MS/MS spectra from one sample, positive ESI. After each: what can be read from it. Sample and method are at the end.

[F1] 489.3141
56.0500:7% (C3H6N+)
70.0655:15% (C4H8N+)
72.0811:9% (C4H10N+)
84.0809:5% (C5H10N+)
86.0965:100% (C5H12N+)
104.0529:40% (C4H10NS+)
116.0708:12% (C5H10NO2+)
120.0810:18% (C8H10N+)
199.1809:35% (C11H23N2O+)
227.1755:23% (C12H23N2O2+)
229.1547:11% (C11H21N2O3+)
233.1648:16% (C14H21N2O+)
261.1595:13% (C15H21N2O2+)
263.1418:26%
-> Tentative composition C23H45N4O5S+. RT = 3.0 min

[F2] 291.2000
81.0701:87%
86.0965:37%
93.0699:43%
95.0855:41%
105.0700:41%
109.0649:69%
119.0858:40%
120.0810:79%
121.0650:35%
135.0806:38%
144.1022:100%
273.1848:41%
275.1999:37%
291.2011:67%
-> Fragments with one fitting formula: 86.0965 C5H12N+, 81.0701 C6H9+. Commonly read as 86.0965 (leucine or isoleucine immonium), though other structures fit. No confident formula. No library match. RT = 3.0 min

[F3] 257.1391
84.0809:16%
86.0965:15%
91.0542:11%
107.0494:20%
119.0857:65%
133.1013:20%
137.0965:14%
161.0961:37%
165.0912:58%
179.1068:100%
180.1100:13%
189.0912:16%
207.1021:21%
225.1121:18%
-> Neutral losses: CH4O to 225.1121. Fragments with one fitting formula: 133.1013 C10H13+, 119.0857 C9H11+, 91.0542 C7H7+, 86.0965 C5H12N+, 84.0809 C5H10N+. Commonly read as 84.0809 (lysine or pipecolate immonium), though other structures fit. No confident formula. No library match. RT = 3.0 min

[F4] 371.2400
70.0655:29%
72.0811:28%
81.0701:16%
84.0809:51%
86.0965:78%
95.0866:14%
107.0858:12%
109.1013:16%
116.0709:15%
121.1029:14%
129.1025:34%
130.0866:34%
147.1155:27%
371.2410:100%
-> Fragments with one fitting formula: 116.0709 C5H10NO2+, 109.1013 C8H13+, 107.0858 C8H11+, 95.0866 C7H11+, 86.0965 C5H12N+, 84.0809 C5H10N+, 81.0701 C6H9+, 72.0811 C4H10N+, 70.0655 C4H8N+. Commonly read as 86.0965 (leucine or isoleucine immonium), 84.0809 (lysine or pipecolate immonium), 70.0655 (proline immonium), though other structures fit. No confident formula. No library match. RT = 3.0 min

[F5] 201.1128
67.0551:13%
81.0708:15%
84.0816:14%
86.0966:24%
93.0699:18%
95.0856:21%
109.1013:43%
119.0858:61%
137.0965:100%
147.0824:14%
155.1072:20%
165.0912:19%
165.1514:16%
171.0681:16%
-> Neutral losses: 2 H2O to 165.0912, CH2O2 to 155.1072, 3 H2O to 147.0824, CH2O2 + H2O to 137.0965. Fragments with one fitting formula: 109.1013 C8H13+, 95.0856 C7H11+, 93.0699 C7H9+, 84.0816 C5H10N+, 81.0708 C6H9+, 67.0551 C5H7+. No confident formula. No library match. RT = 3.0 min

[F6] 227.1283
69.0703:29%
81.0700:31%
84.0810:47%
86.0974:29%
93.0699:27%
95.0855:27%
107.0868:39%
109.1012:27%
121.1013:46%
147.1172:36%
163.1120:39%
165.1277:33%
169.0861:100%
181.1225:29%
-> Neutral losses: CH2O2 to 181.1225, CH2O2 + H2O to 163.1120, C5H8O4 to 95.0855, C6H10O4 to 81.0700. Fragments with one fitting formula: 147.1172 C11H15+, 109.1012 C8H13+, 107.0868 C8H11+, 95.0855 C7H11+, 93.0699 C7H9+, 86.0974 C5H12N+, 84.0810 C5H10N+, 81.0700 C6H9+, 69.0703 C5H9+. Commonly read as 86.0974 (leucine or isoleucine immonium), 84.0810 (lysine or pipecolate immonium), though other structures fit. No confident formula. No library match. RT = 3.0 min

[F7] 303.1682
124.0760:22% (C7H10NO+)
180.1021:100% (C10H14NO2+)
181.1055:11%
-> Tentative composition C17H23N2O3+. RT = 3.0 min

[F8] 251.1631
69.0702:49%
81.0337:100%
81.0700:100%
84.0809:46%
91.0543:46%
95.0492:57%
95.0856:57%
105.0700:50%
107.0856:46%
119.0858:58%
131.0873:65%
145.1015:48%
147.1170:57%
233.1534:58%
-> Neutral losses: H2O to 233.1534. Fragments with one fitting formula: 147.1170 C11H15+, 145.1015 C11H13+, 119.0858 C9H11+, 107.0856 C8H11+, 105.0700 C8H9+, 95.0856 C7H11+, 91.0543 C7H7+, 84.0809 C5H10N+, 81.0700 C6H9+, 69.0702 C5H9+. Commonly read as 91.0543 (benzyl or tropylium), 84.0809 (lysine or pipecolate immonium), though other structures fit. No confident formula. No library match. RT = 3.0 min

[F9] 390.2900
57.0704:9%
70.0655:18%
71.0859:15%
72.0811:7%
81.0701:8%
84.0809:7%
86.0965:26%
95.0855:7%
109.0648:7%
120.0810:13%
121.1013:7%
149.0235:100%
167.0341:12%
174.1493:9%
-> Fragments with one fitting formula: 120.0810 C8H10N+, 95.0855 C7H11+, 86.0965 C5H12N+, 84.0809 C5H10N+, 81.0701 C6H9+, 72.0811 C4H10N+, 71.0859 C5H11+, 70.0655 C4H8N+, 57.0704 C4H9+. Commonly read as 86.0965 (leucine or isoleucine immonium), 70.0655 (proline immonium), though other structures fit. No confident formula. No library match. RT = 3.0 min

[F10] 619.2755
70.0654:62% (C4H8N+)
72.0811:30% (C4H10N+)
84.0808:16% (C5H10N+)
86.0965:85% (C5H12N+)
116.0708:13% (C5H10NO2+)
120.0810:33% (C8H10N+)
122.0601:22% (C7H8NO+)
136.0761:15% (C8H10NO+)
140.0709:100% (C7H10NO2+)
148.0759:96% (C9H10NO+)
233.1282:13% (C13H17N2O2+)
287.1384:81% (C16H19N2O3+)
288.1422:16%
289.1540:52% (C16H21N2O3+)
-> Ion C33H39N4O8+, likely [M+H]+ of C33H38N4O8; structure open. RT = 3.1 min.
Possible structures for C33H38N4O8 [M+H]+ (probability): C=CC1=C(C)C(Cc2[nH]c(C3c4[nH]c(CC5NC(=O)C(C)=C5CCO)c(C)c4C(=O)C3C(=O)O)c(CCC(=O)O)c2C)NC1=O (in silico), p=0.19; something else, p=0.81

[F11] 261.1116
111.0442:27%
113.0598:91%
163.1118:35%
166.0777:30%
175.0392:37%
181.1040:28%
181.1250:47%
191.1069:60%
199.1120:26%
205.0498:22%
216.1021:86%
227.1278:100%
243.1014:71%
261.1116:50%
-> Neutral losses: H2O to 243.1014, C4H8 to 205.0498. No confident formula. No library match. RT = 3.1 min

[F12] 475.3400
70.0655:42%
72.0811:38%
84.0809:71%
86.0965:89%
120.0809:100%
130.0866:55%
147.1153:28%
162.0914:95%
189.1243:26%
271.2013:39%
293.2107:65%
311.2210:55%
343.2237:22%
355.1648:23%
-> Fragments with one fitting formula: 120.0809 C8H10N+, 86.0965 C5H12N+, 84.0809 C5H10N+, 72.0811 C4H10N+, 70.0655 C4H8N+. Commonly read as 120.0809 (phenylalanine immonium), 86.0965 (leucine or isoleucine immonium), 84.0809 (lysine or pipecolate immonium), though other structures fit. No confident formula. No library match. RT = 3.1 min

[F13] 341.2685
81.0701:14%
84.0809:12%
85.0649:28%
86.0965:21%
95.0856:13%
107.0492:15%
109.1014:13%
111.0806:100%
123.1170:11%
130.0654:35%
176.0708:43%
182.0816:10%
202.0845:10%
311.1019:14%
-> Fragments with one fitting formula: 130.0654 C9H8N+, 123.1170 C9H15+, 109.1014 C8H13+, 95.0856 C7H11+, 86.0965 C5H12N+, 84.0809 C5H10N+, 81.0701 C6H9+. Commonly read as 130.0654 (indole methylene), 86.0965 (leucine or isoleucine immonium), though other structures fit. No confident formula. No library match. RT = 3.1 min

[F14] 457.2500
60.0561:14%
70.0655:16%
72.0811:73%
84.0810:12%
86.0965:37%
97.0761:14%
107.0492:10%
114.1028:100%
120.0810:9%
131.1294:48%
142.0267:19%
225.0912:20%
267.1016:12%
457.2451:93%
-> Fragments with one fitting formula: 131.1294 C5H15N4+, 120.0810 C8H10N+, 97.0761 C5H9N2+, 86.0965 C5H12N+, 84.0810 C5H10N+, 72.0811 C4H10N+, 70.0655 C4H8N+. Commonly read as 86.0965 (leucine or isoleucine immonium), 70.0655 (proline immonium), though other structures fit. No confident formula. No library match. RT = 3.1 min

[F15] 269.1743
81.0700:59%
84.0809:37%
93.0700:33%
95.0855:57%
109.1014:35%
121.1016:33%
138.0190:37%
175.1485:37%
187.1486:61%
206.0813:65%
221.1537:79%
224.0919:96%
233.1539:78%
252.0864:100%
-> Neutral losses: 2 H2O to 233.1539. Fragments with one fitting formula: 109.1014 C8H13+, 95.0855 C7H11+, 93.0700 C7H9+, 84.0809 C5H10N+, 81.0700 C6H9+. Commonly read as 84.0809 (lysine or pipecolate immonium), though other structures fit. No confident formula. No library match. RT = 3.1 min

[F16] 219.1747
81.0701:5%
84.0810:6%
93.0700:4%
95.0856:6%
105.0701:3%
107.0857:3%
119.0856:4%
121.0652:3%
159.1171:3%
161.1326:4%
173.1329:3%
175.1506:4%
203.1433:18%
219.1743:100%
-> Neutral losses: C2H6O to 173.1329. Fragments with one fitting formula: 173.1329 C13H17+, 161.1326 C12H17+, 159.1171 C12H15+, 119.0856 C9H11+, 107.0857 C8H11+, 105.0701 C8H9+, 95.0856 C7H11+, 93.0700 C7H9+, 81.0701 C6H9+. No confident formula. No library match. RT = 3.1 min

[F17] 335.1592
84.0810:10% (C5H10N+)
86.0965:12% (C5H12N+)
95.0855:10% (C7H11+)
109.1015:10% (C8H13+)
210.1126:19% (C11H16NO3+)
229.1341:10% (C14H17N2O+)
243.1124:12% (C14H15N2O2+ (C3H8O3 lost))
257.1282:100% (C15H17N2O2+ (C2H6O3 lost))
258.1317:19%
285.1229:86% (C16H17N2O3+ (CH6O2 lost))
286.1262:19%
302.1617:30%
303.1334:65% (C16H19N2O4+ (CH4O lost))
304.1369:14%
-> Tentative composition C17H23N2O5+. RT = 3.1 min

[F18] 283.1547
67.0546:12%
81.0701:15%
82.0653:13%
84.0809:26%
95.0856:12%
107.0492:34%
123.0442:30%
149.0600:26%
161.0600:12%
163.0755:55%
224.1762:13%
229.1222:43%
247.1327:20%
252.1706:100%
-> Neutral losses: 2 H2O to 247.1327, 3 H2O to 229.1222. Fragments with one fitting formula: 95.0856 C7H11+, 84.0809 C5H10N+, 82.0653 C5H8N+, 81.0701 C6H9+, 67.0546 C5H7+. Commonly read as 84.0809 (lysine or pipecolate immonium), though other structures fit. No confident formula. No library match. RT = 3.1 min

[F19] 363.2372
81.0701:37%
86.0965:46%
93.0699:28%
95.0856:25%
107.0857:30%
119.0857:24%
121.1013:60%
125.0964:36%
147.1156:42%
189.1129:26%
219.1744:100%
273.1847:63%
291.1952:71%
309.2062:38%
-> Neutral losses: 3 H2O to 309.2062. Fragments with one fitting formula: 119.0857 C9H11+, 107.0857 C8H11+, 95.0856 C7H11+, 93.0699 C7H9+, 86.0965 C5H12N+, 81.0701 C6H9+. Commonly read as 86.0965 (leucine or isoleucine immonium), though other structures fit. No confident formula. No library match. RT = 3.1 min

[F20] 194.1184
58.0656:7% (C3H8N+)
67.0546:9% (C5H7+)
79.0545:10% (C6H7+)
81.0701:14% (C6H9+)
82.0653:9% (C5H8N+)
93.0701:15% (C7H9+)
121.1014:8%
133.1031:10%
135.0444:28% (C8H7O2+ (C3H9N lost))
135.1170:15% (C10H15+ (CHNO2 lost))
138.0553:40% (C7H8NO2+ (C4H8 lost))
146.0637:32%
148.1143:10%
194.1180:100% (C11H16NO2+ precursor)
-> Tentative composition C11H16NO2+. RT = 3.1 min

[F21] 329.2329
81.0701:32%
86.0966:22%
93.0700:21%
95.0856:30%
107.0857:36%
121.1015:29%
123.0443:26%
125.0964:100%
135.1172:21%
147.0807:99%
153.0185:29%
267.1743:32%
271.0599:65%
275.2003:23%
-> Neutral losses: 3 H2O to 275.2003. Fragments with one fitting formula: 135.1172 C10H15+, 107.0857 C8H11+, 95.0856 C7H11+, 93.0700 C7H9+, 86.0966 C5H12N+, 81.0701 C6H9+. Commonly read as 86.0966 (leucine or isoleucine immonium), though other structures fit. No confident formula. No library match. RT = 3.1 min

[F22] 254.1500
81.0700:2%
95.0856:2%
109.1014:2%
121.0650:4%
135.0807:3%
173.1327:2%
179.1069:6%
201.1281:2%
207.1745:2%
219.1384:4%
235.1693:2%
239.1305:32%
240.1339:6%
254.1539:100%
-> Fragments with one fitting formula: 173.1327 C13H17+, 109.1014 C8H13+, 95.0856 C7H11+, 81.0700 C6H9+. No confident formula. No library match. RT = 3.1 min

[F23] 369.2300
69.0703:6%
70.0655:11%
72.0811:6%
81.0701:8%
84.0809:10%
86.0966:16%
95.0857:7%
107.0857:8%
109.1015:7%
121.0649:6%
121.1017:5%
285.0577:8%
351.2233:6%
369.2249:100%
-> Fragments with one fitting formula: 109.1015 C8H13+, 107.0857 C8H11+, 95.0857 C7H11+, 86.0966 C5H12N+, 84.0809 C5H10N+, 81.0701 C6H9+, 72.0811 C4H10N+, 70.0655 C4H8N+, 69.0703 C5H9+. Commonly read as 86.0966 (leucine or isoleucine immonium), 84.0809 (lysine or pipecolate immonium), 70.0655 (proline immonium), though other structures fit. Candidate ion formulas, none certain: C19H34N2O3P+ (81% of fragment height). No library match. RT = 3.2 min

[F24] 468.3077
70.0655:10% (C4H8N+)
72.0811:5% (C4H10N+)
81.0701:5% (C6H9+)
84.0809:9% (C5H10N+)
86.0965:18% (C5H12N+)
95.0605:6% (C5H7N2+)
109.1014:6% (C8H13+)
110.0715:78% (C5H8N3+)
120.0812:6% (C8H10N+)
156.0769:100% (C6H10N3O2+)
157.0808:7%
301.1534:7%
422.3014:7% (C23H40N3O4+ (CH2O2 lost))
468.3076:80% (C24H42N3O6+ precursor)
-> Ion C24H42N3O6+, likely [M+H]+ of C24H41N3O6; structure open. This scan alone may not settle the call. RT = 3.2 min

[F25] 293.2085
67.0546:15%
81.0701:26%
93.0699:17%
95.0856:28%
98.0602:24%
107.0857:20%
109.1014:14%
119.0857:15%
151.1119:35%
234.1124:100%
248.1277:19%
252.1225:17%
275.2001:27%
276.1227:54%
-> Fragments with one fitting formula: 109.1014 C8H13+, 95.0856 C7H11+, 93.0699 C7H9+, 81.0701 C6H9+, 67.0546 C5H7+. No confident formula. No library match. RT = 3.2 min

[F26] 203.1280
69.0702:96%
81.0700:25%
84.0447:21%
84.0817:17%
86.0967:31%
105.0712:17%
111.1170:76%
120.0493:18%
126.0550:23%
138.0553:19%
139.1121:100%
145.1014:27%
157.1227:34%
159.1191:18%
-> Neutral losses: CH2O2 to 157.1227, CH2O2 + H2O to 139.1121. Fragments with one fitting formula: 111.1170 C8H15+, 86.0967 C5H12N+, 84.0817 C5H10N+, 81.0700 C6H9+, 69.0702 C5H9+. Commonly read as 86.0967 (leucine or isoleucine immonium), 84.0817 (lysine or pipecolate immonium), though other structures fit. No confident formula. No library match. RT = 3.2 min

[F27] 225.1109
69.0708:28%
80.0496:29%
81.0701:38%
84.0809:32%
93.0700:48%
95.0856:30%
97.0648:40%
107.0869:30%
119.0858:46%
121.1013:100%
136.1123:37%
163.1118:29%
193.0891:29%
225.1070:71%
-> Neutral losses: C5H8O4 to 93.0700. Fragments with one fitting formula: 119.0858 C9H11+, 95.0856 C7H11+, 93.0700 C7H9+, 84.0809 C5H10N+, 81.0701 C6H9+, 80.0496 C5H6N+, 69.0708 C5H9+. Commonly read as 84.0809 (lysine or pipecolate immonium), though other structures fit. No confident formula. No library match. RT = 3.2 min

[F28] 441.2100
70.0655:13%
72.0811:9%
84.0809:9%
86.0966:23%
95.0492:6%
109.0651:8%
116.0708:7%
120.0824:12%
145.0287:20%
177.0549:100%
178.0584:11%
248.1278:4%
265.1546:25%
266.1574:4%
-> Fragments with one fitting formula: 116.0708 C5H10NO2+, 86.0966 C5H12N+, 84.0809 C5H10N+, 72.0811 C4H10N+, 70.0655 C4H8N+. Commonly read as 86.0966 (leucine or isoleucine immonium), though other structures fit. No confident formula. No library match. RT = 3.2 min

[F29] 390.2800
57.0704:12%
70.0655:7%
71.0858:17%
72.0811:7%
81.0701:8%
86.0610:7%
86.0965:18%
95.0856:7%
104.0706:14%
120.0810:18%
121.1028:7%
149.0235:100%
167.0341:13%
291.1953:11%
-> Fragments with one fitting formula: 120.0810 C8H10N+, 104.0706 C4H10NO2+, 95.0856 C7H11+, 86.0965 C5H12N+, 86.0610 C4H8NO+, 81.0701 C6H9+, 72.0811 C4H10N+, 71.0858 C5H11+, 70.0655 C4H8N+, 57.0704 C4H9+. Commonly read as 120.0810 (phenylalanine immonium), 86.0965 (leucine or isoleucine immonium), though other structures fit. No confident formula. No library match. RT = 3.2 min

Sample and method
Sample origin: Mus musculus
Instrument: Q Exactive
Health: obstructive sleep apnea model
Time: age 10 weeks
Method: RPLC positive mode Q Exactive
Material: feces
Treatment: intermittent hypoxia and hypercapnia
Medium: high-fat diet
Genotype: Ldlr knockout
Study: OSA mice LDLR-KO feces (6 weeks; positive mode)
